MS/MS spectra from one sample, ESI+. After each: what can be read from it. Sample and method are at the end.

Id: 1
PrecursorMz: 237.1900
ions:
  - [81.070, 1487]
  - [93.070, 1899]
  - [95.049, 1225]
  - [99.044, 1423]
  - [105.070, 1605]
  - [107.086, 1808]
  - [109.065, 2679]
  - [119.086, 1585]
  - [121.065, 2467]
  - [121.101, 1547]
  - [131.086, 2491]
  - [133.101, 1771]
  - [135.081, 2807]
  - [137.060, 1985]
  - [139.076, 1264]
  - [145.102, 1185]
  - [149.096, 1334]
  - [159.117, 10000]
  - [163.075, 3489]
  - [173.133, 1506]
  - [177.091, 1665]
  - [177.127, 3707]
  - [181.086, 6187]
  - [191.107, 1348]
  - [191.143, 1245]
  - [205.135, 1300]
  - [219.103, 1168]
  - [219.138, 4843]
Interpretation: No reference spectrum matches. No formula scored well. tR 6.6 min.

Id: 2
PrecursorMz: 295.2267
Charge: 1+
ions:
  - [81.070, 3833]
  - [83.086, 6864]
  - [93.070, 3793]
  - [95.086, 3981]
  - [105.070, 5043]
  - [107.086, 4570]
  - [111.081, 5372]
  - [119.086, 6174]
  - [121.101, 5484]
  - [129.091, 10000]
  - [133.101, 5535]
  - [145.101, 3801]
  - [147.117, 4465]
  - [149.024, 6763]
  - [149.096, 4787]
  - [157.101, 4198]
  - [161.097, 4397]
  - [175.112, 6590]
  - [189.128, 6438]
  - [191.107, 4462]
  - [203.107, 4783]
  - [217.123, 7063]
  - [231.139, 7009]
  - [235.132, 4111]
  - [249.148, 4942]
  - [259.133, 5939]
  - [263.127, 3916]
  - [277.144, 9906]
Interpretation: Best ion formula, uncertain: C18H31O3+. Estimated probability 0.83. tR 6.9 min.
Fragment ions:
- m/z 161.097 C11H13O+
- m/z 157.101 C12H13+
- m/z 149.096 C10H13O+
- m/z 147.117 C11H15+
- m/z 145.101 C11H13+
- m/z 133.101 C10H13+
- m/z 129.091 C7H13O2+
- m/z 121.101 C9H13+
- m/z 119.086 C9H11+
- m/z 111.081 C7H11O+
- m/z 107.086 C8H11+
- m/z 105.070 C8H9+
- m/z 95.086 C7H11+
- m/z 93.070 C7H9+
- m/z 83.086 C6H11+
- m/z 81.070 C6H9+

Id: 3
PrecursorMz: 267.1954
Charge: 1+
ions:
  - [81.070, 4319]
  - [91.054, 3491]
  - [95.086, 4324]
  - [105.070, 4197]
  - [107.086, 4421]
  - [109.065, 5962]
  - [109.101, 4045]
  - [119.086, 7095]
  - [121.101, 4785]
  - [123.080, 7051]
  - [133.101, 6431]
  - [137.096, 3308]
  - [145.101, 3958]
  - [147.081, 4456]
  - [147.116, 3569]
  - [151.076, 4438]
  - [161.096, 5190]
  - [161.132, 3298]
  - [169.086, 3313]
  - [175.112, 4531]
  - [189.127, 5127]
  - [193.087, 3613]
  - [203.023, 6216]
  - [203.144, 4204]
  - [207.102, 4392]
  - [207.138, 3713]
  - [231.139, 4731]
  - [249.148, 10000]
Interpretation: Composition C16H27O3+; not identified further. Estimated probability 0.99. tR 7.0 min.
Fragment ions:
- m/z 207.138 C13H19O2+ (loss of C3H8O)
- m/z 203.144 C14H19O+ (loss of C2H8O2)
- m/z 189.127 C13H17O+ (loss of C3H10O2)
- m/z 169.086 C9H13O3+ (loss of C7H14)
- m/z 161.132 C12H17+
- m/z 151.076 C9H11O2+
- m/z 147.116 C11H15+
- m/z 145.101 C11H13+
- m/z 137.096 C9H13O+
- m/z 133.101 C10H13+
- m/z 123.080 C8H11O+
- m/z 121.101 C9H13+
- m/z 119.086 C9H11+
- m/z 109.101 C8H13+
- m/z 109.065 C7H9O+
- m/z 107.086 C8H11+
- m/z 105.070 C8H9+
- m/z 95.086 C7H11+
- m/z 91.054 C7H7+
- m/z 81.070 C6H9+

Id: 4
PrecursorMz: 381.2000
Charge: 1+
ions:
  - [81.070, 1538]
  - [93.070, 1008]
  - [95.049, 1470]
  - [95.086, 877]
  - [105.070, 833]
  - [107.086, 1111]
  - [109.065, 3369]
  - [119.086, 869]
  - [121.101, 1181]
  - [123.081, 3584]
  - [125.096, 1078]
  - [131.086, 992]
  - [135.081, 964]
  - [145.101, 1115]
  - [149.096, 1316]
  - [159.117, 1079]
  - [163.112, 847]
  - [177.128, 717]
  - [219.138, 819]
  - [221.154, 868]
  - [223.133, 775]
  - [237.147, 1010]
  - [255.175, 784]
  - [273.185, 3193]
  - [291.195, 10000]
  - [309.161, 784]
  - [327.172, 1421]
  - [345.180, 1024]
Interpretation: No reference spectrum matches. No formula scored well. Low-mass fragments fit 163.112 C11H15O+, 159.117 C12H15+, 149.096 C10H13O+, 145.101 C11H13+, 135.081 C9H11O+, 131.086 C10H11+, 125.096 C8H13O+, 123.081 C8H11O+, 121.101 C9H13+, 119.086 C9H11+, 109.065 C7H9O+, 107.086 C8H11+, 105.070 C8H9+, 95.086 C7H11+, 95.049 C6H7O+, 93.070 C7H9+, 81.070 C6H9+. tR 7.0 min.

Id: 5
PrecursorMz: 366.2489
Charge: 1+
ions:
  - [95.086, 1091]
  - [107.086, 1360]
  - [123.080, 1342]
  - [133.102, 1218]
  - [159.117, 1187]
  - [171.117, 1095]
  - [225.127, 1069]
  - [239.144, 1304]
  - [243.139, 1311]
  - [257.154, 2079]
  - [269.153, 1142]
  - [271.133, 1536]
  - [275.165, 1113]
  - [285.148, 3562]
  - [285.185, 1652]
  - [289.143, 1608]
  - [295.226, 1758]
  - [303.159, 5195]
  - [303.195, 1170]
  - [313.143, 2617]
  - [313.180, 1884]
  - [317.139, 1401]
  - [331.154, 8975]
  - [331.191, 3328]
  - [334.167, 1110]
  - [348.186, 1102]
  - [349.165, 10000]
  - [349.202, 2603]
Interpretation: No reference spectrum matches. No formula scored well. Low-mass fragments fit 159.117 C12H15+, 123.080 C8H11O+, 107.086 C8H11+, 95.086 C7H11+. tR 7.1 min.

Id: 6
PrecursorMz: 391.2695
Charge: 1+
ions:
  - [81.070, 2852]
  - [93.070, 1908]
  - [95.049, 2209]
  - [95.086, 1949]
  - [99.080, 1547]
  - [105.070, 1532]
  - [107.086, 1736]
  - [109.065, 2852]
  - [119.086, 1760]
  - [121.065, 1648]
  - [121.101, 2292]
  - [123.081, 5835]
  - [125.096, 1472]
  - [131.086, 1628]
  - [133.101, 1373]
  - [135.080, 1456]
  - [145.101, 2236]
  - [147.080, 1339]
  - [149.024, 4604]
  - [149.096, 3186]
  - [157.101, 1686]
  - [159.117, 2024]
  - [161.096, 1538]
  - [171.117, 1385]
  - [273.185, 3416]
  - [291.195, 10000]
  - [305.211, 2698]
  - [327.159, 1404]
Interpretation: Likely formula C20H38O7 ([M+H]+, ion C20H39O7+). Estimated probability 0.72. tR 7.1 min.
Fragment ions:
- m/z 305.211 C19H29O3+ (loss of CH10O4)
- m/z 291.195 C18H27O3+
- m/z 273.185 C18H25O2+
- m/z 171.117 C13H15+
- m/z 161.096 C11H13O+
- m/z 159.117 C12H15+
- m/z 157.101 C12H13+
- m/z 149.096 C10H13O+
- m/z 149.024 C8H5O3+
- m/z 147.080 C10H11O+
- m/z 145.101 C11H13+
- m/z 135.080 C9H11O+
- m/z 133.101 C10H13+
- m/z 131.086 C10H11+
- m/z 125.096 C8H13O+
- m/z 123.081 C8H11O+
- m/z 121.101 C9H13+
- m/z 121.065 C8H9O+
- m/z 119.086 C9H11+
- m/z 109.065 C7H9O+
- m/z 107.086 C8H11+
- m/z 105.070 C8H9+
- m/z 99.080 C6H11O+
- m/z 95.086 C7H11+
- m/z 95.049 C6H7O+
- m/z 93.070 C7H9+
- m/z 81.070 C6H9+

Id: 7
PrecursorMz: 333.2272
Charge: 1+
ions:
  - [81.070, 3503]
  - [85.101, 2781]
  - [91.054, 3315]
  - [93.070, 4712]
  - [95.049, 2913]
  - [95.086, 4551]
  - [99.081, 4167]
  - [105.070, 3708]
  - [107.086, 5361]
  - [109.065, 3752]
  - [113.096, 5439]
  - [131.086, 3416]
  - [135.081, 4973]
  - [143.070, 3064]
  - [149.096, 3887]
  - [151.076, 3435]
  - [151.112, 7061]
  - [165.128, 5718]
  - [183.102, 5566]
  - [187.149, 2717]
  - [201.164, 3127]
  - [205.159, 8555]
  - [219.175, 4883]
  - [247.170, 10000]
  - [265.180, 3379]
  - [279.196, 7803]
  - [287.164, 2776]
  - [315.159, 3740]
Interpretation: Likely formula C17H32O6 ([M+H]+, ion C17H33O6+). Estimated probability 0.84. tR 7.1 min.
Fragment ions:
- m/z 279.196 C17H27O3+ (loss of 3 H2O)
- m/z 265.180 C16H25O3+ (loss of CH8O3)
- m/z 247.170 C16H23O2+ (loss of CH10O4)
- m/z 219.175 C15H23O+
- m/z 205.159 C14H21O+
- m/z 201.164 C15H21+
- m/z 187.149 C14H19+
- m/z 183.102 C10H15O3+
- m/z 165.128 C11H17O+
- m/z 151.112 C10H15O+
- m/z 151.076 C9H11O2+
- m/z 149.096 C10H13O+
- m/z 143.070 C7H11O3+
- m/z 135.081 C9H11O+
- m/z 131.086 C10H11+
- m/z 113.096 C7H13O+
- m/z 109.065 C7H9O+
- m/z 107.086 C8H11+
- m/z 105.070 C8H9+
- m/z 99.081 C6H11O+
- m/z 95.086 C7H11+
- m/z 95.049 C6H7O+
- m/z 93.070 C7H9+
- m/z 91.054 C7H7+
- m/z 85.101 C6H13+
- m/z 81.070 C6H9+

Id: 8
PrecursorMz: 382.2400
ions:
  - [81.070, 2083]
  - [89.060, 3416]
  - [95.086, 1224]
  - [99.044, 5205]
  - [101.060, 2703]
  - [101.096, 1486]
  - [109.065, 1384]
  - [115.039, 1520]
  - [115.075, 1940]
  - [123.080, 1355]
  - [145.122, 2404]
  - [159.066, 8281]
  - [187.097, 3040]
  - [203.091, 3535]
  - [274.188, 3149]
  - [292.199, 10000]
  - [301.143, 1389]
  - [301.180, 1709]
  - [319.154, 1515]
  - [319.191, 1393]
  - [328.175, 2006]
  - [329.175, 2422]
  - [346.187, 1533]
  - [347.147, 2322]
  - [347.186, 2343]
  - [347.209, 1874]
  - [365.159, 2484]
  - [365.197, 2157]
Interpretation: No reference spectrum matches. No formula scored well. Low-mass fragments fit 159.066 C7H11O4+, 145.122 C8H17O2+, 123.080 C8H11O+, 115.075 C6H11O2+, 115.039 C5H7O3+, 109.065 C7H9O+, 101.096 C6H13O+, 101.060 C5H9O2+, 99.044 C5H7O2+, 95.086 C7H11+, 89.060 C4H9O2+, 81.070 C6H9+. Possible markers: 89.060 (polyethylene glycol unit). tR 7.2 min.

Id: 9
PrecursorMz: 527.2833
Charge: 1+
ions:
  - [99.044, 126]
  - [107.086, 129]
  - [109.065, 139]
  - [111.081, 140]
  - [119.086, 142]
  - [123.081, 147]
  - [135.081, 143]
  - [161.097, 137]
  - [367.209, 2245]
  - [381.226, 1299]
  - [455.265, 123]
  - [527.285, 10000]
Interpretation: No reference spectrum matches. Tentative formulas, best first: C25H44NaO10+ 0.31. Mass differences fit C6H10O4 to 381.226. Low-mass fragments fit 135.081 C9H11O+, 123.081 C8H11O+, 119.086 C9H11+, 111.081 C7H11O+, 109.065 C7H9O+, 107.086 C8H11+, 99.044 C5H7O2+. tR 7.4 min.

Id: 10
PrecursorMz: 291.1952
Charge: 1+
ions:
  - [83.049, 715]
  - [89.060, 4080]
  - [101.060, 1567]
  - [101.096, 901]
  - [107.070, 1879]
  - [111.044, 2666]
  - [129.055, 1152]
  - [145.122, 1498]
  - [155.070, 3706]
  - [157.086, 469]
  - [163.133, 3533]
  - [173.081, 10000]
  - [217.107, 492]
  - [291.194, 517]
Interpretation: Composition C18H27O3+; not identified further. Estimated probability 0.99. tR 7.5 min.
Fragment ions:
- m/z 291.194 precursor
- m/z 163.133 C8H19O3+
- m/z 157.086 C8H13O3+
- m/z 155.070 C8H11O3+
- m/z 145.122 C8H17O2+
- m/z 129.055 C6H9O3+
- m/z 111.044 C6H7O2+
- m/z 107.070 C4H11O3+
- m/z 101.096 C6H13O+
- m/z 101.060 C5H9O2+
- m/z 83.049 C5H7O+

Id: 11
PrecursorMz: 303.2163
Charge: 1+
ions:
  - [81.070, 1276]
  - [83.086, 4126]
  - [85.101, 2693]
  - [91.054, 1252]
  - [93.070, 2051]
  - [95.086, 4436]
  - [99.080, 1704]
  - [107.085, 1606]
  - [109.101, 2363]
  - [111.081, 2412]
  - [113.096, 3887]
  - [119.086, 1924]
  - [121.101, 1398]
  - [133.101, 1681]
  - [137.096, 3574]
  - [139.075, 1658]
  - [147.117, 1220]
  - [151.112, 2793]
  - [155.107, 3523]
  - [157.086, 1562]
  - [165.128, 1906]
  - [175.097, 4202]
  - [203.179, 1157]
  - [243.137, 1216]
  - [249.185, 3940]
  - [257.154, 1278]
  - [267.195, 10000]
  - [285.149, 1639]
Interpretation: Likely formula C16H30O5 ([M+H]+, ion C16H31O5+). Estimated probability 0.84. tR 7.6 min.
Fragment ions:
- m/z 267.195 C16H27O3+ (loss of 2 H2O)
- m/z 249.185 C16H25O2+ (loss of 3 H2O)
- m/z 203.179 C15H23+
- m/z 175.097 C8H15O4+
- m/z 165.128 C11H17O+
- m/z 157.086 C8H13O3+
- m/z 155.107 C9H15O2+
- m/z 151.112 C10H15O+
- m/z 147.117 C11H15+
- m/z 139.075 C8H11O2+
- m/z 137.096 C9H13O+
- m/z 133.101 C10H13+
- m/z 121.101 C9H13+
- m/z 119.086 C9H11+
- m/z 113.096 C7H13O+
- m/z 111.081 C7H11O+
- m/z 109.101 C8H13+
- m/z 107.085 C8H11+
- m/z 99.080 C6H11O+
- m/z 95.086 C7H11+
- m/z 93.070 C7H9+
- m/z 91.054 C7H7+
- m/z 85.101 C6H13+
- m/z 83.086 C6H11+
- m/z 81.070 C6H9+

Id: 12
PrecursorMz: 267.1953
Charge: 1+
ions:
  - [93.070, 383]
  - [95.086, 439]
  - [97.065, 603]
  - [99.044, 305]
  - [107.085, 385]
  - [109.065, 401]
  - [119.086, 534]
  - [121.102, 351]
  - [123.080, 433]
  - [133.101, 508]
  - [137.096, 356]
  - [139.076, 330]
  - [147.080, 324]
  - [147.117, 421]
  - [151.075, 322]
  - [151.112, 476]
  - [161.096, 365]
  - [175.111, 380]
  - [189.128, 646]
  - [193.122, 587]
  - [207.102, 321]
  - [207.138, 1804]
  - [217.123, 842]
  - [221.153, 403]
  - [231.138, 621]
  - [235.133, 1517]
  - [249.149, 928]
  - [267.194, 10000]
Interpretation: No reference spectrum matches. No formula scored well. Mass differences fit C2H6O to 221.153. Low-mass fragments fit 151.112 C10H15O+, 147.117 C11H15+, 139.076 C8H11O2+, 137.096 C9H13O+, 133.101 C10H13+, 123.080 C8H11O+, 121.102 C9H13+, 119.086 C9H11+, 109.065 C7H9O+, 107.085 C8H11+, 99.044 C5H7O2+, 97.065 C6H9O+, 95.086 C7H11+, 93.070 C7H9+. tR 7.7 min.

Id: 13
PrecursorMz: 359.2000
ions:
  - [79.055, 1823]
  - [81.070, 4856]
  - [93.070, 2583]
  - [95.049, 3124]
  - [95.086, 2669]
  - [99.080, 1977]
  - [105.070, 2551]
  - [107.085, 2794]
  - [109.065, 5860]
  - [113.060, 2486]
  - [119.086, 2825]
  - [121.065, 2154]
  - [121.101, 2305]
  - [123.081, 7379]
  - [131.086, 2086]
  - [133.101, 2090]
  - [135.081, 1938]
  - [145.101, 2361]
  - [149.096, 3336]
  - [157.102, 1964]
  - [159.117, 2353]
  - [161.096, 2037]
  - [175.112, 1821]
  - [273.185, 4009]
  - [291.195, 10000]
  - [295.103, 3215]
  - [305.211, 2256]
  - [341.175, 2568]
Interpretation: Best ion formula, uncertain: C20H32KO3+. Estimated probability 0.87. tR 7.8 min.
Fragment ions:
- m/z 305.211 C19H29O3+ (loss of CH3K)
- m/z 291.195 C18H27O3+ (loss of C2H5K)
- m/z 273.185 C18H25O2+ (loss of C2H7KO)
- m/z 175.112 C12H15O+
- m/z 161.096 C11H13O+
- m/z 159.117 C12H15+
- m/z 157.102 C12H13+
- m/z 149.096 C10H13O+
- m/z 145.101 C11H13+
- m/z 135.081 C9H11O+
- m/z 133.101 C10H13+
- m/z 131.086 C10H11+
- m/z 123.081 C8H11O+
- m/z 121.101 C9H13+
- m/z 121.065 C8H9O+
- m/z 119.086 C9H11+
- m/z 113.060 C6H9O2+
- m/z 109.065 C7H9O+
- m/z 107.085 C8H11+
- m/z 105.070 C8H9+
- m/z 99.080 C6H11O+
- m/z 95.086 C7H11+
- m/z 95.049 C6H7O+
- m/z 93.070 C7H9+
- m/z 81.070 C6H9+
- m/z 79.055 C6H7+

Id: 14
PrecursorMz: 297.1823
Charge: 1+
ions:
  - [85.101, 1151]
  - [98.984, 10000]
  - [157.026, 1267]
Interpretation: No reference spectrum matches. Tentative formulas, best first: C13H30O5P+ 0.27. Low-mass fragments fit 85.101 C6H13+. tR 7.9 min.

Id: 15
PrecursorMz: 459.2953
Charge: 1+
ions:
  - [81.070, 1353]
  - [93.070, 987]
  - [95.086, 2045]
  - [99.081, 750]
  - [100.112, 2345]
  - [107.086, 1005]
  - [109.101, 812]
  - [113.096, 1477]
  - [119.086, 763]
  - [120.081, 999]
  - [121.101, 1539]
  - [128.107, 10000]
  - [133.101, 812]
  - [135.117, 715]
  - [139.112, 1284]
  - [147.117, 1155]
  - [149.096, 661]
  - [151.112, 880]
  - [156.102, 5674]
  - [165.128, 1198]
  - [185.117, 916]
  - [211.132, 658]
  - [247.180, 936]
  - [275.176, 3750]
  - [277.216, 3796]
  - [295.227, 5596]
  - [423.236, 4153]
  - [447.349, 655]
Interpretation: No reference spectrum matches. No formula scored well. Low-mass fragments fit 165.128 C11H17O+, 156.102 C8H14NO2+, 151.112 C10H15O+, 149.096 C10H13O+, 147.117 C11H15+, 139.112 C9H15O+, 135.117 C10H15+, 133.101 C10H13+, 128.107 C7H14NO+, 121.101 C9H13+, 120.081 C8H10N+, 119.086 C9H11+, 113.096 C7H13O+, 109.101 C8H13+, 107.086 C8H11+, 100.112 C6H14N+, 99.081 C6H11O+, 95.086 C7H11+, 93.070 C7H9+, 81.070 C6H9+. tR 7.9 min.

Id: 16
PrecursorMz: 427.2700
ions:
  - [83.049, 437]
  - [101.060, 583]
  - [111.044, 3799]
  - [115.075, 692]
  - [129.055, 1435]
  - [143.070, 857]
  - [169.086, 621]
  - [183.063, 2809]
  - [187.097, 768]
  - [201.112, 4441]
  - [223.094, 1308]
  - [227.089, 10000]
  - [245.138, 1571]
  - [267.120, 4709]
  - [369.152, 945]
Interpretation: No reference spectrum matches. No formula scored well. Low-mass fragments fit 169.086 C9H13O3+, 143.070 C7H11O3+, 129.055 C6H9O3+, 115.075 C6H11O2+, 111.044 C6H7O2+, 101.060 C5H9O2+. tR 8.2 min.

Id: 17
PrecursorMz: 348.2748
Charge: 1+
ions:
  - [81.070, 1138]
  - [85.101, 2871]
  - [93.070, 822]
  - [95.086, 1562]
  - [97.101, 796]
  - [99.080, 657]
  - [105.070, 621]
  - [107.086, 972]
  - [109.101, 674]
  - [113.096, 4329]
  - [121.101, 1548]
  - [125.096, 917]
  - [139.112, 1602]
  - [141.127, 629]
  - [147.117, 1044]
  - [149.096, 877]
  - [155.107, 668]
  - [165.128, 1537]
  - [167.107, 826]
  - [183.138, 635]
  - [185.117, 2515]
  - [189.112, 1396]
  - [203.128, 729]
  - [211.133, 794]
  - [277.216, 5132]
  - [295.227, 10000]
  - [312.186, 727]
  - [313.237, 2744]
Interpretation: Tentatively the lipid FA 18:1;O3 (C18H34O5, [M+NH4]+). Estimated probability 0.58. tR 8.2 min.
Fragment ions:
- m/z 313.237 C18H33O4+ (loss of H2O + NH3)
- m/z 295.227 C18H31O3+ (loss of 2 H2O + NH3)
- m/z 277.216 C18H29O2+ (loss of H9NO3)
- m/z 203.128 C10H19O4+
- m/z 189.112 C9H17O4+
- m/z 185.117 C10H17O3+
- m/z 183.138 C11H19O2+
- m/z 167.107 C10H15O2+
- m/z 165.128 C11H17O+
- m/z 155.107 C9H15O2+
- m/z 149.096 C10H13O+
- m/z 147.117 C11H15+
- m/z 141.127 C9H17O+
- m/z 139.112 C9H15O+
- m/z 125.096 C8H13O+
- m/z 121.101 C9H13+
- m/z 113.096 C7H13O+
- m/z 109.101 C8H13+
- m/z 107.086 C8H11+
- m/z 105.070 C8H9+
- m/z 99.080 C6H11O+
- m/z 97.101 C7H13+
- m/z 95.086 C7H11+
- m/z 93.070 C7H9+
- m/z 85.101 C6H13+
- m/z 81.070 C6H9+

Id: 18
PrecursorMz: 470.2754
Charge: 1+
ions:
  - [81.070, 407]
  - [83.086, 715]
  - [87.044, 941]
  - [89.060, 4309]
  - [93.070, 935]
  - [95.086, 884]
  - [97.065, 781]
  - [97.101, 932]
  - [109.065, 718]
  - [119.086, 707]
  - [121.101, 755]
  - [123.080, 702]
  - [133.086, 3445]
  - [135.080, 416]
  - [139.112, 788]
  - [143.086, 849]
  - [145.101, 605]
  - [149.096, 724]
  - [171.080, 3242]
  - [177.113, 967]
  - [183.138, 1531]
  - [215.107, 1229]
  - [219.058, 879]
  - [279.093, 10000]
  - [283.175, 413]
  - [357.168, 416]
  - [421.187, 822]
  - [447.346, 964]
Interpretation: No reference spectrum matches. No formula scored well. Low-mass fragments fit 149.096 C10H13O+, 145.101 C11H13+, 143.086 C11H11+, 139.112 C9H15O+, 133.086 C6H13O3+, 123.080 C8H11O+, 121.101 C9H13+, 119.086 C9H11+, 109.065 C7H9O+, 97.101 C7H13+, 97.065 C6H9O+, 95.086 C7H11+, 93.070 C7H9+, 89.060 C4H9O2+, 87.044 C4H7O2+, 83.086 C6H11+. Possible markers: 133.086 (polyethylene glycol unit), 89.060 (polyethylene glycol unit). tR 8.3 min.

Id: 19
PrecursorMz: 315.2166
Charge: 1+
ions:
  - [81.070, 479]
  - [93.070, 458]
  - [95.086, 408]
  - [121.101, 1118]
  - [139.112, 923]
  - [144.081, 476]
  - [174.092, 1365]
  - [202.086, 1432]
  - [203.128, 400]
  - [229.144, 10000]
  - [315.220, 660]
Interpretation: Best ion formula, uncertain: C17H31O5+. The call may need more than this one scan. Estimated probability 0.69. tR 8.4 min.
Fragment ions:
- m/z 315.220 precursor
- m/z 229.144 C12H21O4+ (loss of C5H10O)
- m/z 203.128 C10H19O4+
- m/z 139.112 C9H15O+
- m/z 121.101 C9H13+
- m/z 95.086 C7H11+
- m/z 93.070 C7H9+
- m/z 81.070 C6H9+

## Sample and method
Source given for the study: environmental samples
Mass spectrometer: Q Exactive
Setting: coral reef, Moorea
Material: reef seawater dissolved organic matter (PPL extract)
Extract: solid-phase extraction (PPL)
Study: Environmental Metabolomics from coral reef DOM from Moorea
